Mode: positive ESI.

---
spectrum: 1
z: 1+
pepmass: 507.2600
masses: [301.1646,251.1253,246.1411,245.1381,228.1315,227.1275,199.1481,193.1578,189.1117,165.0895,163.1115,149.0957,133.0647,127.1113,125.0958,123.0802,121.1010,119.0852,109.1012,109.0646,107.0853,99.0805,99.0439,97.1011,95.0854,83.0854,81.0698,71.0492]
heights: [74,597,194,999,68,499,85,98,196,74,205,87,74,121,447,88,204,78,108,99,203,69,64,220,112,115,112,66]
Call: Low-mass fragments fit 163.1115 C11H15O+, 149.0957 C10H13O+, 127.1113 C8H15O+, 125.0958 C8H13O+, 123.0802 C8H11O+, 121.1010 C9H13+, 119.0852 C9H11+, 109.1012 C8H13+, 109.0646 C7H9O+, 107.0853 C8H11+, 99.0805 C6H11O+, 99.0439 C5H7O2+, 97.1011 C7H13+, 95.0854 C7H11+, 83.0854 C6H11+, 81.0698 C6H9+, 71.0492 C4H7O+. Observed at 273 s.

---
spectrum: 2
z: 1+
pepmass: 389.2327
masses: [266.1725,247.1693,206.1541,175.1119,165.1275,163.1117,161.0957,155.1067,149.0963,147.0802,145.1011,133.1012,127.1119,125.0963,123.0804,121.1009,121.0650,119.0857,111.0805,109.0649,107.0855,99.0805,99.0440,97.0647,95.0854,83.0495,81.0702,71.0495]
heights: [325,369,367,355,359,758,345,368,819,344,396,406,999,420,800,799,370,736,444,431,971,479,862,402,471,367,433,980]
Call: Ion formula probably C23H33O5+. Estimated probability 0.70. Observed at 279 s.
Annotated peaks: 247.1693 C16H23O2+; 175.1119 C12H15O+; 165.1275 C11H17O+; 163.1117 C11H15O+; 161.0957 C11H13O+; 155.1067 C9H15O2+; 149.0963 C10H13O+; 147.0802 C10H11O+; 145.1011 C11H13+; 133.1012 C10H13+; 127.1119 C8H15O+; 125.0963 C8H13O+; 123.0804 C8H11O+; 121.1009 C9H13+; 121.0650 C8H9O+; 119.0857 C9H11+; 111.0805 C7H11O+; 109.0649 C7H9O+; 107.0855 C8H11+; 99.0805 C6H11O+; 99.0440 C5H7O2+; 97.0647 C6H9O+; 95.0854 C7H11+; 83.0495 C5H7O+; 81.0702 C6H9+; 71.0495 C4H7O+

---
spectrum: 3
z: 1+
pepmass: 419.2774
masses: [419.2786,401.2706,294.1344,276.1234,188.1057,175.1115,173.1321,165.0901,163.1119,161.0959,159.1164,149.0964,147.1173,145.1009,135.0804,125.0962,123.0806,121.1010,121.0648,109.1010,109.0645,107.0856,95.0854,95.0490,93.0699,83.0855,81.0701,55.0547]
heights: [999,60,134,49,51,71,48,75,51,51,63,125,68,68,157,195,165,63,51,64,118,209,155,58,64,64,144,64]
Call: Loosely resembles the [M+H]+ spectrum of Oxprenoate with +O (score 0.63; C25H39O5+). Tentative formulas, best first: C25H39O5+ (86% of fragment height). If C25H39O5+: main product ions: 175.1115 C12H15O+, 173.1321 C13H17+, 165.0901 C10H13O2+, 163.1119 C11H15O+, 161.0959 C11H13O+, 159.1164 C12H15+, 149.0964 C10H13O+, 147.1173 C11H15+, 145.1009 C11H13+, 135.0804 C9H11O+, 125.0962 C8H13O+, 123.0806 C8H11O+, 121.1010 C9H13+, 121.0648 C8H9O+, 109.1010 C8H13+, 109.0645 C7H9O+, 107.0856 C8H11+, 95.0854 C7H11+, 95.0490 C6H7O+, 93.0699 C7H9+, 83.0855 C6H11+, 81.0701 C6H9+, 55.0547 C4H7+. Observed at 280 s.

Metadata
Organism: Homo sapiens
Instrument: Q Exactive
Material: stool
Treatment: sleep restriction/sleep loss
Extract: ethanol-water (9:1)
Time: visit 2
Method: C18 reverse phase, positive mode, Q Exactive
Dataset: ONR Primary - Stool
Keywords: metabolomics, GNPS, Humans, Sleep
